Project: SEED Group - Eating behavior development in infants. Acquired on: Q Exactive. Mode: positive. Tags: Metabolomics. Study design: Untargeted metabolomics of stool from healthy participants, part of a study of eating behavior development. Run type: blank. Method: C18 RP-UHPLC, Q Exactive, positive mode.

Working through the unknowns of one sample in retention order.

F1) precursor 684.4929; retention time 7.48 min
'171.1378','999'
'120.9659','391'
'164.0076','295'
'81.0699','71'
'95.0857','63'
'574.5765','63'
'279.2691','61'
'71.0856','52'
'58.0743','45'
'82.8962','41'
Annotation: Peaks explained: 279.2691 C19H35O+, 171.1378 C10H19O2+, 164.0076 C2H8NNaO4P+, 95.0857 C7H11+, 81.0699 C6H9+, 71.0856 C5H11+. Probably PE O-31:1, C36H72NO7P, as [M+Na]+. Confidence 0.82.

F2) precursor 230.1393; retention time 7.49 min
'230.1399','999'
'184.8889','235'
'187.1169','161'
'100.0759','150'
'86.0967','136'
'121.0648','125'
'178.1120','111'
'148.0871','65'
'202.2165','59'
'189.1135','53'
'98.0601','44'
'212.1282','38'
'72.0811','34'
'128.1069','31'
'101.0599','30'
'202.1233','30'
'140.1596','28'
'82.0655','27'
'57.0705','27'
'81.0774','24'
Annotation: Losses from the precursor: H2O to 212.1282. Best ion formula, uncertain: C11H20NO4+. This scan alone may not settle the call.

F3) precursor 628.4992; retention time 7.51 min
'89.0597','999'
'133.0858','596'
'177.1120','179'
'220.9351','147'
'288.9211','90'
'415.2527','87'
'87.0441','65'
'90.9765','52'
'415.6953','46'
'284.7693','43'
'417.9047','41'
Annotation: Fragments: 415.2527 C18H39O10+, 177.1120 C8H17O4+, 133.0858 C6H13O3+, 89.0597 C4H9O2+. [M+NH4]+ of C32H66O10; a weak lead is CCCCCCCCCCCCCCOCCOCCOCCOCCOCCOCCOCCOCCOCCO or something close to it. Class: Organooxygen compounds. Confidence 0.64.
Candidates for C32H66O10 [M+NH4]+, with the chance of each: CCCCCCCCCCCCCCOCCOCCOCCOCCOCCOCCOCCOCCOCCO 0.64; not listed 0.36

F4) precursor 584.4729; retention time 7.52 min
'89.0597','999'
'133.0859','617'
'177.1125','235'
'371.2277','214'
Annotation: Peaks explained: 177.1125 C8H17O4+, 133.0859 C6H13O3+, 89.0597 C4H9O2+. [M+NH4]+ of C30H62O9; a weak lead is CCCCCCCCCCCCCCOCCOCCOCCOCCOCCOCCOCCOCCO or something close to it. Class: Organooxygen compounds. Confidence 0.60.
Candidates for C30H62O9 [M+NH4]+, with the chance of each: CCCCCCCCCCCCCCOCCOCCOCCOCCOCCOCCOCCOCCO 0.60; not listed 0.40

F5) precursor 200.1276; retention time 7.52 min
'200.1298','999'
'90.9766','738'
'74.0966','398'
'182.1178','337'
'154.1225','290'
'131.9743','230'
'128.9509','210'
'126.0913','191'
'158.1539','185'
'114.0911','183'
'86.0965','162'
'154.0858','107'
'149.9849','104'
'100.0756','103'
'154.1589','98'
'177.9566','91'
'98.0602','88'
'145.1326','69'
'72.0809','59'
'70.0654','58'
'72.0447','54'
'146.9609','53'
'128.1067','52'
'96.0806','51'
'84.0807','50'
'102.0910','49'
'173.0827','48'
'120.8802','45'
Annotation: Losses from the precursor: H2O to 182.1178, CH2O2 to 154.1225, C2H6O to 154.0858. Low-mass fragments fit 154.1225 C9H16NO+, 126.0913 C7H12NO+, 114.0911 C6H12NO+, 86.0965 C5H12N+, 74.0966 C4H12N+.

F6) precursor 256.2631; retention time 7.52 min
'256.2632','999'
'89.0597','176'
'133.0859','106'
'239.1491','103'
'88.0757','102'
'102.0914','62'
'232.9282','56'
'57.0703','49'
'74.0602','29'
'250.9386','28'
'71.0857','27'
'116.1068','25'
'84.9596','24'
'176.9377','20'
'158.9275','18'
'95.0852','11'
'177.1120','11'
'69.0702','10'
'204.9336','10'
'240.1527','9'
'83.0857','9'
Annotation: Assigned ions: 102.0914 C5H12NO+, 88.0757 C4H10NO+, 57.0703 C4H9+. The ion is C16H34NO+.

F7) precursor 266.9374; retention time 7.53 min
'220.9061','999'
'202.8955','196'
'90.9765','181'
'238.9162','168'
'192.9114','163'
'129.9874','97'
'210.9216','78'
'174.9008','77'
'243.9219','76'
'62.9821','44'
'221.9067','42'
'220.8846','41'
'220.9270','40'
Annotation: Likely inorganic or metal-containing ion. Confidence 0.80.

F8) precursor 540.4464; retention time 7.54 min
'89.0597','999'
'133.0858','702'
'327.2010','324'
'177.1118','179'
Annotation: [M+NH4]+ of C28H58O8; a weak lead is CCCCCCCCCCCCCCOCCOCCOCCOCCOCCOCCOCCO or something close to it. Class: Organooxygen compounds. Confidence 0.61.
Candidates for C28H58O8 [M+NH4]+, with the chance of each: CCCCCCCCCCCCCCOCCOCCOCCOCCOCCOCCOCCO 0.61; not listed 0.39

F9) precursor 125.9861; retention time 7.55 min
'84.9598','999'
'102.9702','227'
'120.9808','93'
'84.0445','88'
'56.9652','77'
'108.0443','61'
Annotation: Reads as calcium adduct ion (CaC3H4NO2+). Confidence 0.65.

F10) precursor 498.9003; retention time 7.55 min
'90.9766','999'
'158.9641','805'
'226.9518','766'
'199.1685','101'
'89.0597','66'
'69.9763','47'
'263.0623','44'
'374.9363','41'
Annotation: Reads as salt cluster ion (C7H3O10F6Na6+). Confidence 0.96.

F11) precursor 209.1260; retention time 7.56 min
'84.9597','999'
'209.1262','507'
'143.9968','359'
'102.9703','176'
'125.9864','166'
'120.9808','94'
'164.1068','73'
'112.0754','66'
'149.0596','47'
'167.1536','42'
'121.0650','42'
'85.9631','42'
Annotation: The ion is C9H18N2NaO2+. This ion alone may not settle the call. Much of the strong signal is not assigned to this ion.

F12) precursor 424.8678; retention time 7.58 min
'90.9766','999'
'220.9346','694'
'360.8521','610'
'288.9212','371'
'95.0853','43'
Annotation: Likely inorganic or metal-containing ion. Confidence 0.80.

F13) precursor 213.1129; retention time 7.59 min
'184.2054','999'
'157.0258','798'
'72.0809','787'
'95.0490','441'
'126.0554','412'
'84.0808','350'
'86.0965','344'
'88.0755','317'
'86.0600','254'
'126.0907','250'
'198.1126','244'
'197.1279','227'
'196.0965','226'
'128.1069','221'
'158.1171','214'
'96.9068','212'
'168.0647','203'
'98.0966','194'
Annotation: Low-mass fragments fit 95.0490 C6H7O+, 88.0755 C4H10NO+, 84.0808 C5H10N+, 72.0809 C4H10N+.

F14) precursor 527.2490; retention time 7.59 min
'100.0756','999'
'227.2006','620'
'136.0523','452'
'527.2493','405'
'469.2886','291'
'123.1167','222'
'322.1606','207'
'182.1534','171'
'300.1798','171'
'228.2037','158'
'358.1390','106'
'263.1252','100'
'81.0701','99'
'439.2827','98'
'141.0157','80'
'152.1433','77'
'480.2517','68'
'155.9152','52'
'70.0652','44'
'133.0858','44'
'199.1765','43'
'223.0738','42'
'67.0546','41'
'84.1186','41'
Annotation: Fragments: 227.2006 C14H27O2+, 136.0523 C5H11ClNO+, 123.1167 C9H15+, 100.0756 C5H10NO+. Best ion formula, uncertain: C24H41ClN2NaO7+. Confidence 0.53.

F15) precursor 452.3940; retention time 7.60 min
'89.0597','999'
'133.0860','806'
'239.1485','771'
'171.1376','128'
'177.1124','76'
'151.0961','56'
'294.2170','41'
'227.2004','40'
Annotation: Likely CCCCCCCCCCCCCCOCCOCCOCCOCCOCCO or a close isomer (C24H50O6, [M+NH4]+). Confidence 0.74.
Candidates for C24H50O6 [M+NH4]+, with the chance of each: CCCCCCCCCCCCCCOCCOCCOCCOCCOCCO 0.74; not listed 0.26

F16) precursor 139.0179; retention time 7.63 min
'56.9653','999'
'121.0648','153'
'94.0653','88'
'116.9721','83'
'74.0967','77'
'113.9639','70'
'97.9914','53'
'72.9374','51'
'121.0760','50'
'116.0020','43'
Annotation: Likely inorganic or metal-containing ion. Confidence 0.80.

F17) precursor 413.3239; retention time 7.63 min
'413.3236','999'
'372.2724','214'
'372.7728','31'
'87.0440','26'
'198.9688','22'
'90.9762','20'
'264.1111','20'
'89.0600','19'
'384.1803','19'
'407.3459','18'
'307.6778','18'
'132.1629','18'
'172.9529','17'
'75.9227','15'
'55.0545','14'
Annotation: The ion is C22H46NaO5+. This ion alone may not settle the call.

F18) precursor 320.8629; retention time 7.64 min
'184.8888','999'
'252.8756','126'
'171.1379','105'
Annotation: Likely inorganic or metal-containing ion. Confidence 0.80.

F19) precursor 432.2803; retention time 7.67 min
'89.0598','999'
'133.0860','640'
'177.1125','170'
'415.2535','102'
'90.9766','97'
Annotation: Losses from the precursor: NH3 to 415.2535. Peaks explained: 415.2535 C18H39O10+, 177.1125 C8H17O4+, 133.0860 C6H13O3+, 89.0598 C4H9O2+. [M+NH4]+ of C18H38O10, probably Nonaethylene glycol, OCCOCCOCCOCCOCCOCCOCCOCCOCCO. Class: Organooxygen compounds. Confidence 0.87.
Candidates for C18H38O10 [M+NH4]+, with the chance of each: Nonaethylene glycol, OCCOCCOCCOCCOCCOCCOCCOCCOCCO 0.87; not listed 0.13
